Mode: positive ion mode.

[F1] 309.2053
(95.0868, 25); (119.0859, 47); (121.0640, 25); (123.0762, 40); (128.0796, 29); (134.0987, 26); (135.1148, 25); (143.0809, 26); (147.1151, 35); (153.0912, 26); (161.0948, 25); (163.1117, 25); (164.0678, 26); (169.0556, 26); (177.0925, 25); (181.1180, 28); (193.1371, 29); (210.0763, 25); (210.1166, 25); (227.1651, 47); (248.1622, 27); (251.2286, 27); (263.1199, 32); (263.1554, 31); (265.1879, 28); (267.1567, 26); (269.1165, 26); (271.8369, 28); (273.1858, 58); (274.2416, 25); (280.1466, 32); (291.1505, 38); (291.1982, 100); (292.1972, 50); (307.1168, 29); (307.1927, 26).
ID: Neutral losses: C3H6 to 267.1567. By mass alone: 119.0859 C9H11+. No formula scored well. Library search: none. Observed at 4.4 min.

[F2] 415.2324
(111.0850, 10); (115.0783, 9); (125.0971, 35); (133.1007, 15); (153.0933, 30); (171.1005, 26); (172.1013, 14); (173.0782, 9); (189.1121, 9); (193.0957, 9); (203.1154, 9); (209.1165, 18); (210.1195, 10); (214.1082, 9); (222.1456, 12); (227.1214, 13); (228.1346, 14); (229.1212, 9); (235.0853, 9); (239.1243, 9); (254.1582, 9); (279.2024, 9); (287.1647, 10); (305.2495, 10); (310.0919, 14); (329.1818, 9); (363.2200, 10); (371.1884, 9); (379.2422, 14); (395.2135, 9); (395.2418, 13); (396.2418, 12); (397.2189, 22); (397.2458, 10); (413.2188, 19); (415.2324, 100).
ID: Ion formula probably C21H35O8+. Observed at 4.5 min.

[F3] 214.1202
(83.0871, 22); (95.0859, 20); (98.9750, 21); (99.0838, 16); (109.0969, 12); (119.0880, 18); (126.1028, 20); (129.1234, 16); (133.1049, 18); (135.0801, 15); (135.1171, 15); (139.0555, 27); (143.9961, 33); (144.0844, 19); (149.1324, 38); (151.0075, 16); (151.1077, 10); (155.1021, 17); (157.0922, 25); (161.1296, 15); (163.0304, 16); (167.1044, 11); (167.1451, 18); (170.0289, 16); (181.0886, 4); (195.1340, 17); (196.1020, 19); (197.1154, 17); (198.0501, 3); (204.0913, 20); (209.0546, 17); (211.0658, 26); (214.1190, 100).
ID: Composition C12H17NNaO+; not identified further. Another ion of the same compound would help confirm this. Some main peaks are unassigned, so the spectrum may be mixed. Observed at 4.5 min.

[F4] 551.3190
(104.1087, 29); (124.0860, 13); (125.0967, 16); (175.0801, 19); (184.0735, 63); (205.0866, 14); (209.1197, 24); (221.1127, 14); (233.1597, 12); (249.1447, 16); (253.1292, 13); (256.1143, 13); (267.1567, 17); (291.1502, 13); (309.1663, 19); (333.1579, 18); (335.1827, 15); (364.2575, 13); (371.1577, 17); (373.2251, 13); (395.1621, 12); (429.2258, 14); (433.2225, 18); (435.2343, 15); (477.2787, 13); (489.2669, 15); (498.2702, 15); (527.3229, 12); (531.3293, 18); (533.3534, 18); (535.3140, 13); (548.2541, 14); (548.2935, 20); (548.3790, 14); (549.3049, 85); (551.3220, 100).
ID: By mass alone: 125.0967 C8H13O+. No formula scored well. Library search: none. Observed at 4.4 min.

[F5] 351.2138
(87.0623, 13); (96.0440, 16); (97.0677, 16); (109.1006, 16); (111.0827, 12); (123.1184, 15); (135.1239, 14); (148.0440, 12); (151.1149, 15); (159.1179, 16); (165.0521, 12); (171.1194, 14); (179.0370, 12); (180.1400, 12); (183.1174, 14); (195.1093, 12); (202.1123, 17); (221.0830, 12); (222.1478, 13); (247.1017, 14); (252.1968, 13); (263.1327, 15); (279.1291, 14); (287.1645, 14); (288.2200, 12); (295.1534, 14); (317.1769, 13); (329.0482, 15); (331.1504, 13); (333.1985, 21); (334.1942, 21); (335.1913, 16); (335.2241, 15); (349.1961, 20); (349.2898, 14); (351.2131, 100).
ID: Ion formula probably C18H32NaO5+. Another ion of the same compound would help confirm this. Some main peaks are unassigned, so the spectrum may be mixed. Observed at 4.6 min.

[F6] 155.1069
(83.0472, 10); (95.0510, 9); (95.0865, 19) C7H11+ (C2H4O2 lost); (99.0423, 6); (109.0637, 8) C7H9O+ (C2H6O lost); (109.1017, 100) C8H13+ (CH2O2 lost); (110.0250, 13); (110.1043, 8); (113.0822, 11); (113.9422, 9); (113.9613, 5); (114.0632, 8); (114.0908, 9); (119.0858, 12) C9H11+ (2 H2O lost); (124.9889, 8); (127.0399, 6); (129.0398, 4); (134.0975, 4); (137.0968, 25) C9H13O+ (H2O lost); (137.1164, 3); (138.1006, 11); (139.0203, 10); (155.1062, 40) C9H15O2+ precursor.
ID: Ion formula probably C9H15O2+. A better scan would help confirm this. Observed at 4.5 min.
Chance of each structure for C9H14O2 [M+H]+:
- 5-pentyl-3H-furan-2-one, CCCCCC1=CCC(=O)O1 0.23
- something else 0.77

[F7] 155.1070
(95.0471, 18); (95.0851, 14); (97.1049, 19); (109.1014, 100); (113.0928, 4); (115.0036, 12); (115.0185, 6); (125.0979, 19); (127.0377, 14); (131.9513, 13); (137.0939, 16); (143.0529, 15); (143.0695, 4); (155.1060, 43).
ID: Composition C9H15O2+; not identified further. A better scan would help confirm this. Observed at 4.4 min.

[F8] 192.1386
(91.0536, 2) C7H7+ (C5H11NO lost); (93.0701, 1); (100.0761, 1) C5H10NO+ (C7H8 lost); (101.0746, 1); (119.0492, 25) C8H7O+ (C4H11N lost); (120.0532, 3); (121.0683, 1); (135.1192, 1); (143.0457, 1); (147.1141, 1); (149.9660, 1); (152.9608, 1); (159.1219, 1); (162.0874, 1); (168.9857, 1); (175.1486, 1); (175.9987, 1); (176.0963, 1); (178.0593, 1); (181.0590, 1); (181.0965, 1); (185.0967, 1); (189.1051, 1); (192.1387, 100) C12H18NO+ precursor.
ID: Composition C12H18NO+; not identified further. Class: Benzene and substituted derivatives. A better scan would help confirm this. Observed at 4.4 min.

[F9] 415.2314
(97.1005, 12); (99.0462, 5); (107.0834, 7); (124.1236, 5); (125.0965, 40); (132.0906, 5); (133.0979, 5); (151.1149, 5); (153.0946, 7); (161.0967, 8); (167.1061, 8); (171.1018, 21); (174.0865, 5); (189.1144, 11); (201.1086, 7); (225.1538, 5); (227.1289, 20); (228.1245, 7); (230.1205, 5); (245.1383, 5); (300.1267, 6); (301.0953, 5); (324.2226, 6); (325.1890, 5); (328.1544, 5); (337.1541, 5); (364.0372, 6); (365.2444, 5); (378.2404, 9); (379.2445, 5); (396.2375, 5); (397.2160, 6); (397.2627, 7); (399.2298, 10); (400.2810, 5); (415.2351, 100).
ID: Ion formula probably C21H35O8+. Another ion of the same compound would help confirm this. Observed at 4.5 min.

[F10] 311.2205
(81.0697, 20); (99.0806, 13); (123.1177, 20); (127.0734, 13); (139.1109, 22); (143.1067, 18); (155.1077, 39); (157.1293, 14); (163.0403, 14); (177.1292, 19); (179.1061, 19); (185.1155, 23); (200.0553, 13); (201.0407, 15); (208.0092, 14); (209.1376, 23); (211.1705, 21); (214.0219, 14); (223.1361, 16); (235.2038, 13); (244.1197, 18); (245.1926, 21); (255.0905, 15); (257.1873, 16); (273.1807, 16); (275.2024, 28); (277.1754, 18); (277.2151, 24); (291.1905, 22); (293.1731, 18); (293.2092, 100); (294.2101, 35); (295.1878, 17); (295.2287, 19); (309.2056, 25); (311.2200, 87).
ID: Ion formula probably C18H31O4+. A better scan would help confirm this. Observed at 4.6 min.

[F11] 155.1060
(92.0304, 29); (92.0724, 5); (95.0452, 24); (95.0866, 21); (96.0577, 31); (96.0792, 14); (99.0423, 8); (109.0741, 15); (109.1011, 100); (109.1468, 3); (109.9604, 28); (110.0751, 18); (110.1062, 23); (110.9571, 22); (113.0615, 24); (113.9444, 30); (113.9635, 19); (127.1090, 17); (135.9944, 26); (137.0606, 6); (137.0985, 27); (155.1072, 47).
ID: Composition C9H15O2+; not identified further. Observed at 4.4 min.

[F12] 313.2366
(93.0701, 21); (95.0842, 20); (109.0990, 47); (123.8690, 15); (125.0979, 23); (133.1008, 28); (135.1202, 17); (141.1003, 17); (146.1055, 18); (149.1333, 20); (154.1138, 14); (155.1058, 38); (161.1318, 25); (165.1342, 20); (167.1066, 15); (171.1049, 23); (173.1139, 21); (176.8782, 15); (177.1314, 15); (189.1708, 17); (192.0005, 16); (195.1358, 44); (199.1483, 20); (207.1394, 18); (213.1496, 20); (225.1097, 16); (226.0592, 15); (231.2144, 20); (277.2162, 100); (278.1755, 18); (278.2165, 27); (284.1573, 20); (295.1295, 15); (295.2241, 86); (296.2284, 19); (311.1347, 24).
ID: Likely formula C18H32O4 ([M+H]+, ion C18H33O4+). Some main peaks are unassigned, so the spectrum may be mixed. Observed at 4.4 min.

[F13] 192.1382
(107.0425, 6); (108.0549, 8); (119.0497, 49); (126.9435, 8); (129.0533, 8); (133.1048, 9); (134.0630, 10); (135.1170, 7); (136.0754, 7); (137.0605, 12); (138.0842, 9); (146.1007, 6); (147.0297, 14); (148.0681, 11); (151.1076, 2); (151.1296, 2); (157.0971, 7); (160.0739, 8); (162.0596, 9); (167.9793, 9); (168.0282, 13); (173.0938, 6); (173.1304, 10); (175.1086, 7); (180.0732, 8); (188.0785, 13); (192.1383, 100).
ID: Likely formula C12H17NO ([M+H]+, ion C12H18NO+). Observed at 4.6 min.

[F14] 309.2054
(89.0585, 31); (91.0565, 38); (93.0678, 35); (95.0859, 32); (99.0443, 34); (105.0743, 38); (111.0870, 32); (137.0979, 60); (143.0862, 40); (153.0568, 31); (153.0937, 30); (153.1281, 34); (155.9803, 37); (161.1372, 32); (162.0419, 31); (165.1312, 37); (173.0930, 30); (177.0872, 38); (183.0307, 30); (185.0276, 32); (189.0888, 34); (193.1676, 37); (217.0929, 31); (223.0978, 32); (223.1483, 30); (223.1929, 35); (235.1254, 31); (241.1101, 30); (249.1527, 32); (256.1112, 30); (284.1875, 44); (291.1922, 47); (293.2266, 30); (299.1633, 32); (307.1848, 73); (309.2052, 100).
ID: Ion formula probably C18H29O4+. A better scan would help confirm this. Some main peaks are unassigned, so the spectrum may be mixed. Observed at 4.5 min.

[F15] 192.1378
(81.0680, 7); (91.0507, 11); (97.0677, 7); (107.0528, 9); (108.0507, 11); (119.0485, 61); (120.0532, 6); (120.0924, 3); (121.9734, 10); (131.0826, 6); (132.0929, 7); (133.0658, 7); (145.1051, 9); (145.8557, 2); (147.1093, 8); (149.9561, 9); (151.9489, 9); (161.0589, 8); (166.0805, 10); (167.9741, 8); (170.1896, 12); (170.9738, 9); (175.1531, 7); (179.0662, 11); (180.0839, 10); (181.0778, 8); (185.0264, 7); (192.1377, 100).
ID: Ion formula probably C12H18NO+. Observed at 4.6 min.

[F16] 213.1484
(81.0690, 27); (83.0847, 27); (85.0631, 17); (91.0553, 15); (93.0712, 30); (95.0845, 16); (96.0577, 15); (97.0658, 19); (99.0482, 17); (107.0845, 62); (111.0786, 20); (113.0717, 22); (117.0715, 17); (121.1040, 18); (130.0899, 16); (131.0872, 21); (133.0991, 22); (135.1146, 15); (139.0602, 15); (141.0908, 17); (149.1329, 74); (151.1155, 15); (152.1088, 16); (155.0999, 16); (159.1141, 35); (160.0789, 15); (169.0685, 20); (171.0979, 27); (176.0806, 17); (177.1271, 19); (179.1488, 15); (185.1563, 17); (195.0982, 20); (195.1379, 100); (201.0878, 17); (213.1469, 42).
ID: Composition C12H21O3+; not identified further. Observed at 4.4 min.

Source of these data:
Sample origin: Homo sapiens
MS platform: maXis
Run details: material: skin of right hand
Data set: Amazon urbanization skin and environmental samples
MassIVE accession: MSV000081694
